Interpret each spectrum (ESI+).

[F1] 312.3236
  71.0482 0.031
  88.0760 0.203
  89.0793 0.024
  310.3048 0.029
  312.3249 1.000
Composition C20H42NO+; not identified further. A better scan would help confirm this. (p = 0.90). Elutes at 529 s.
Fragment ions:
- 71.0482 C4H7O+
- 88.0760 C4H10NO+
- 312.3249 C20H42NO+ precursor

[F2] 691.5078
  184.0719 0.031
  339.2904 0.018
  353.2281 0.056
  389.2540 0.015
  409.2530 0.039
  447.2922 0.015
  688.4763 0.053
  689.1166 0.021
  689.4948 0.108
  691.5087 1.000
Tentative composition C39H72NaO8+. A better scan would help confirm this. Elutes at 536 s.

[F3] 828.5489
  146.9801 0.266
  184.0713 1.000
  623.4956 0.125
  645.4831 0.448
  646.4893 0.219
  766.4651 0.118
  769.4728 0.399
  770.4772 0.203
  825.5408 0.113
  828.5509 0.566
Tentative composition C46H80NNaO8P+. (p = 0.89). Elutes at 537 s.
Fragment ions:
- 769.4728 C43H71NaO8P+
- 770.4772 C42H70NNaO8P+
- 828.5509 C46H80NNaO8P+ precursor

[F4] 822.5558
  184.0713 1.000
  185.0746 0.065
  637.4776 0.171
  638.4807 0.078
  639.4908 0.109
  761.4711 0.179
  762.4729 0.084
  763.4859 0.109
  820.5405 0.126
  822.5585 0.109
Tentative composition C46H81NO9P+. (p = 0.55). Elutes at 539 s.
Fragment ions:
- 763.4859 C43H72O9P+
- 822.5585 C46H81NO9P+ precursor

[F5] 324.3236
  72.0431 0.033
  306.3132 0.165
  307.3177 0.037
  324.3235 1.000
Tentative composition C21H42NO+. A better scan would help confirm this. (p = 0.78). Elutes at 541 s.
Fragment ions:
- 72.0431 C3H6NO+
- 306.3132 C21H40N+
- 324.3235 C21H42NO+ precursor

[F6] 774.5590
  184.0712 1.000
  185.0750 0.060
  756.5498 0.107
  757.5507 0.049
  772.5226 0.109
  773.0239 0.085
Tentative composition C42H81NO9P+. A better scan would help confirm this. (p = 0.68). Elutes at 541 s.
Fragment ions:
- 756.5498 C42H79NO8P+

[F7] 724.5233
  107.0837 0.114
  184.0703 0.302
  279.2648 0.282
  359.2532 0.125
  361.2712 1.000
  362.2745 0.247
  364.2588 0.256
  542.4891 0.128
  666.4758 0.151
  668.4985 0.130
Composition C41H75NO7P+; not identified further. A better scan would help confirm this. Elutes at 543 s.

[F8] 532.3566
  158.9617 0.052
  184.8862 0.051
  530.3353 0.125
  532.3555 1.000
Tentative composition C29H51NNaO6+. A better scan would help confirm this. Elutes at 545 s.

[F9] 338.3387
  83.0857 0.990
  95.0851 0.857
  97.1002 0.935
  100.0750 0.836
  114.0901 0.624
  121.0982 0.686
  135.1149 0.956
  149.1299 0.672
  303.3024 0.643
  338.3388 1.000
Ion C22H44NO+, likely [M+H]+ of C22H43NO; structure open. (p = 0.96). Elutes at 549 s.
Fragment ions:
- 83.0857 C6H11+
- 95.0851 C7H11+
- 97.1002 C7H13+
- 100.0750 C5H10NO+
- 114.0901 C6H12NO+
- 303.3024 C22H39+
- 338.3388 C22H44NO+ precursor

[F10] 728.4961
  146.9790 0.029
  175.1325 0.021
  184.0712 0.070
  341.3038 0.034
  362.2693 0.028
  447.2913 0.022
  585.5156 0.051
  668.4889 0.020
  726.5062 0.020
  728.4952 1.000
Unknown. Elutes at 551 s.

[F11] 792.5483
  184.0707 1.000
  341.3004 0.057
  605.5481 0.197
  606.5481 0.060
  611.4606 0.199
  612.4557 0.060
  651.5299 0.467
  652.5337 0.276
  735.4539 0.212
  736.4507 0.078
Composition C45H79NO8P+; not identified further. Elutes at 556 s.

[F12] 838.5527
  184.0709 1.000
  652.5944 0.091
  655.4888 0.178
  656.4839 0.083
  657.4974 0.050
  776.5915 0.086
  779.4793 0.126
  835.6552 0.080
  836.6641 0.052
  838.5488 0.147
Tentative composition C46H81NO10P+. A better scan would help confirm this. Elutes at 561 s.

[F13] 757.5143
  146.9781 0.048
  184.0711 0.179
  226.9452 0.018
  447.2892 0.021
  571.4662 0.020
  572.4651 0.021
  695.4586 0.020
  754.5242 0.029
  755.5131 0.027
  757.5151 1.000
Tentative composition C40H74N2O9P+. A better scan would help confirm this. Elutes at 562 s.

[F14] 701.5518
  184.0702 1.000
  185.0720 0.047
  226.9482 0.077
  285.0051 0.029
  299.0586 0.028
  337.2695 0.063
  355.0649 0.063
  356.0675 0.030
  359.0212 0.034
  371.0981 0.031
Composition C39H78N2O6P+; not identified further. Elutes at 570 s.

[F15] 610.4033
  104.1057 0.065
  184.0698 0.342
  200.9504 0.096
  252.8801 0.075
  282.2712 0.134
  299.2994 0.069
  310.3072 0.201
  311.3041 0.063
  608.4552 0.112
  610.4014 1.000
Tentative composition C35H58NNaO4P+. A better scan would help confirm this. Elutes at 573 s.

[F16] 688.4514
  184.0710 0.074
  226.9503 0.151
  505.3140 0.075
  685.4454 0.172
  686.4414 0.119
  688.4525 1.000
Tentative composition C36H67NO9P+. A better scan would help confirm this. Elutes at 574 s.

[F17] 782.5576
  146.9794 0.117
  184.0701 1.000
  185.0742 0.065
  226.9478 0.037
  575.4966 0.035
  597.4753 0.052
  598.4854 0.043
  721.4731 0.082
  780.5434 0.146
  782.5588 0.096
Tentative composition C42H80NNaO8P+. What was isolated is the M+2 isotope of that ion. (p = 0.75). Elutes at 584 s.

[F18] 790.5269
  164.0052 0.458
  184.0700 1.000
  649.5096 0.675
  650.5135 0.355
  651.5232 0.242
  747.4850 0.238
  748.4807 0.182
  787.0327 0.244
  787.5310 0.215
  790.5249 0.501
Tentative composition C45H75NO8P+. What was isolated is the M+2 isotope of that ion. Elutes at 585 s.

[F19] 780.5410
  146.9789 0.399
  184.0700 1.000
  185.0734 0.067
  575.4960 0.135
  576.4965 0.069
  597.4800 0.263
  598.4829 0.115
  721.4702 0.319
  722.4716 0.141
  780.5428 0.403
Tentative composition C44H77NO8P+. What was isolated is the M+2 isotope of that ion. Elutes at 590 s.

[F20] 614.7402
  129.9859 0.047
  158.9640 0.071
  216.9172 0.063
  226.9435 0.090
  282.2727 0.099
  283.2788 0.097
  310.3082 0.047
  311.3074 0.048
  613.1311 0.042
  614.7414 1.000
Reads as inorganic or metal-containing ion. A better scan would help confirm this. (p = 0.74). Elutes at 590 s.

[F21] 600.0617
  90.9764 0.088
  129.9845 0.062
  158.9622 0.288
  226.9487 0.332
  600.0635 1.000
Reads as inorganic or metal-containing ion. A better scan would help confirm this. (p = 0.78). Elutes at 590 s.

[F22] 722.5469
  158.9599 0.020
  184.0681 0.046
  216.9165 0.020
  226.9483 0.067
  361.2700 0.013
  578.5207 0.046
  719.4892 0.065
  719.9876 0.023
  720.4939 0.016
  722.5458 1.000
Tentative composition C42H77NO6P+. Elutes at 596 s.

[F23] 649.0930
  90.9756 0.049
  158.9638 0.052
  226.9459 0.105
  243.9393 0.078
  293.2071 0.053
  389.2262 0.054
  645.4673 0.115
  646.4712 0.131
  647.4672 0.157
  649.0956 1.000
Reads as inorganic or metal-containing ion. A better scan would help confirm this. (p = 0.78). Elutes at 599 s.

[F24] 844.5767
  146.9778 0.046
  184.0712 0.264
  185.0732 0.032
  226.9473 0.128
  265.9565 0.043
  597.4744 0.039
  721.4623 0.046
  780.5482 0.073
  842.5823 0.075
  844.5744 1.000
Tentative composition C47H84NNaO8P+. A better scan would help confirm this. (p = 0.68). Elutes at 602 s.

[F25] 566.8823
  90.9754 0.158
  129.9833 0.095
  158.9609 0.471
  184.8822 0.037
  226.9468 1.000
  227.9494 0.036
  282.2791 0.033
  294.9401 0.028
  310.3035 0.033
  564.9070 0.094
Reads as inorganic or metal-containing ion. (p = 0.80). Elutes at 610 s.

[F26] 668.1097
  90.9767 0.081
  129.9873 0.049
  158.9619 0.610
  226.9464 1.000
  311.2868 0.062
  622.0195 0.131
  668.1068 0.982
Reads as inorganic or metal-containing ion. (p = 0.80). Elutes at 611 s.

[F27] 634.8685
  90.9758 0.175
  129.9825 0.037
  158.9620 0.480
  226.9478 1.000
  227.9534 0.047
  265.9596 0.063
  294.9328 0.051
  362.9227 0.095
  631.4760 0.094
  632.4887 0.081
Reads as inorganic or metal-containing ion. (p = 0.80). Elutes at 617 s.

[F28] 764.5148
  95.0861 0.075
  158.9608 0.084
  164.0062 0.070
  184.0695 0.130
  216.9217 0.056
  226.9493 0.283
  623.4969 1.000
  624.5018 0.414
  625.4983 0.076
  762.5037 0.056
Mass differences fit C2H8NO4P to 623.4969. Fragments with one fitting formula: 95.0861 C7H11+. Elutes at 619 s.

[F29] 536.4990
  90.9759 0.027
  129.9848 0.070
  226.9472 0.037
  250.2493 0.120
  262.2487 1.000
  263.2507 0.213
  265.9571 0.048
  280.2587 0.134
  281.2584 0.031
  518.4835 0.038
Tentative composition C34H66NO3+. Another ion of the same compound would help confirm this. Some main peaks are unassigned, so the spectrum may be mixed. Elutes at 621 s.

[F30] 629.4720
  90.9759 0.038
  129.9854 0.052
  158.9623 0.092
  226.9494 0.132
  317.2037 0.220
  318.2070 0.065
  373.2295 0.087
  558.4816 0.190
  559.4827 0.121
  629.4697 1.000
Tentative composition C37H66NaO6+. A better scan would help confirm this. Elutes at 621 s.

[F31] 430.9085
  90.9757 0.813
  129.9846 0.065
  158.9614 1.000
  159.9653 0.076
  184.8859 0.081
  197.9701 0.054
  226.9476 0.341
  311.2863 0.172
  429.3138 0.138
Reads as inorganic or metal-containing ion. (p = 0.80). Elutes at 622 s.

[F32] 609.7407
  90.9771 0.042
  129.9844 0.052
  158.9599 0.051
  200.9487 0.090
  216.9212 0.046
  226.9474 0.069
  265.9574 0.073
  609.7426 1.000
Reads as inorganic or metal-containing ion. (p = 0.80). Elutes at 627 s.

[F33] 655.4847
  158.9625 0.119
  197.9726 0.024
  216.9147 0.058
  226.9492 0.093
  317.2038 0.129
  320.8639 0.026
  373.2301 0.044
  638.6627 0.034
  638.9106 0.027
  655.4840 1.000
Tentative composition C39H68NaO6+. A better scan would help confirm this. Elutes at 628 s.

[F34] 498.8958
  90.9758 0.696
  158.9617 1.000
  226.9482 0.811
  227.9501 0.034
Reads as inorganic or metal-containing ion. (p = 0.80). Elutes at 636 s.

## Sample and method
Source: Mus musculus
Instrument: impact
Preparation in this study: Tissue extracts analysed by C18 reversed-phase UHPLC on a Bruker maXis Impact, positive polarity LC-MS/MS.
Sample: method: C18 RP-UHPLC positive maXis Impact; treatment: Trichomonas colonization; material: uterus
Keywords: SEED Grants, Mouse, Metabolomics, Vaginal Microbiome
